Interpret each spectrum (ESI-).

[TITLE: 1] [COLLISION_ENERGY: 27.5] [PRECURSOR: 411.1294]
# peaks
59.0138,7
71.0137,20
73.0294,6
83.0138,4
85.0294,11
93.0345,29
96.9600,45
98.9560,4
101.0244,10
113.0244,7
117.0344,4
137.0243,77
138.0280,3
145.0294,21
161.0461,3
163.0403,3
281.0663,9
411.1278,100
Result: Low-mass fragments fit 113.0244 C5H5O3-, 101.0244 C4H5O3-, 85.0294 C4H5O2-, 83.0138 C4H3O2-, 73.0294 C3H5O2-, 71.0137 C3H3O2-, 59.0138 C2H3O2-. Formula: undetermined. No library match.

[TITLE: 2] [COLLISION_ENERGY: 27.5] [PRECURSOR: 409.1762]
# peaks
93.0345,47 "C6H5O-"
108.0454,19 "C6H6NO-"
108.0818,24 "C7H10N-"
117.0346,11 "C8H5O-"
122.0611,21 "C7H8NO-"
145.0294,32 "C9H5O2-"
150.0559,86 "C8H8NO2-"
176.0348,10 "C9H6NO3-"
214.1232,16 "C14H16NO-"
240.0905,10 "C14H12N2O2-•"
243.1134,9 "C14H15N2O2-"
254.1051,7
255.1133,25 "C15H15N2O2-"
285.1241,20 "C16H17N2O3-"
297.1236,7 "C17H17N2O3-"
349.1549,17 "C21H21N2O3- (C2H4O2 lost)"
391.1658,33 "C23H23N2O4- (H2O lost)"
409.1772,100 "precursor"
Result: Ion formula probably C23H25N2O5-.

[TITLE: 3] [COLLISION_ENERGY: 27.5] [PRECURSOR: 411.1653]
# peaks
59.0138,4
71.0137,3
85.0293,2
101.0242,2
132.0216,3
133.0294,35 "C8H5O2-"
134.0380,3
135.0451,12 "C8H7O2-"
137.0242,2
160.0164,10
161.0242,100 "C9H5O3-"
162.0275,4
175.0397,12 "C10H7O3-"
179.0346,7 "C9H7O4-"
268.0366,3
311.0562,4
411.1650,74 "precursor"
Result: [M-H]- of C20H28O9; a weak lead is CCCC(C)OC1OC(COC(=O)C=Cc2ccc(O)c(O)c2)C(O)C(O)C1O or something close to it.
Chance of each structure for C20H28O9 [M-H]-: CCCC(C)OC1OC(COC(=O)C=Cc2ccc(O)c(O)c2)C(O)C(O)C1O 0.33; CC(C)CCOC1OC(COC(=O)C=Cc2ccc(O)c(O)c2)C(O)C(O)C1O (in silico) 0.03; something else 0.64

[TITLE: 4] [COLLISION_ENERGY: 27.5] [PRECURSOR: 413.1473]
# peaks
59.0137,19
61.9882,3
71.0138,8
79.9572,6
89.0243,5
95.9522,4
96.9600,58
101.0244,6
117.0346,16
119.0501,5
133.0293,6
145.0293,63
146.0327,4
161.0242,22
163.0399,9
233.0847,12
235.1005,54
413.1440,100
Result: Precursor loses C6H12O6 to 233.0847. Low-mass fragments fit 101.0244 C4H5O3-, 89.0243 C3H5O3-, 71.0138 C3H3O2-, 59.0137 C2H3O2-. Candidate ion formulas, none certain: C16H29O10S-, score 0.12. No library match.

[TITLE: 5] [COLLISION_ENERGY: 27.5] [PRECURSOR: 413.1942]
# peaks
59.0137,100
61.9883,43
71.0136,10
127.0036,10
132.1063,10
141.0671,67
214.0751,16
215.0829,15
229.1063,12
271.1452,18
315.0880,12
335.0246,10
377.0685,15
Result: Low-mass fragments fit 141.0671 C6H9N2O2-, 127.0036 C5H3O4-, 71.0136 C3H3O2-, 59.0137 C2H3O2-. Candidate ion formulas, none certain: C20H25N6O4-, score 0.16. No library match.

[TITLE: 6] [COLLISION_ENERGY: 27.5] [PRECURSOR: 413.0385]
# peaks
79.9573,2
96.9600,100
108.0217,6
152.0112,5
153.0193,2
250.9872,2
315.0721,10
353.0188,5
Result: Candidate ion formulas, none certain: C13H17O13S-, score 0.21. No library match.

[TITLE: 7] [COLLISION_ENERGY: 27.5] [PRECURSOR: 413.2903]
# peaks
59.0137,100 "C2H3O2-"
Result: Composition C23H41O6-; not identified further.

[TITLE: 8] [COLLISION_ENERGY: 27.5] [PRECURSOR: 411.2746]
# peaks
59.0137,100 "C2H3O2-"
69.9625,2
Result: C23H39O6-; most likely C23H40O6 as [M-H]-. No structure assigned.

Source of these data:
Organism listed for the study: Salix chienii
Instrument: Q Exactive
Title: Reference metabolome of Salix chienii, several tissues, redundant spectra removed
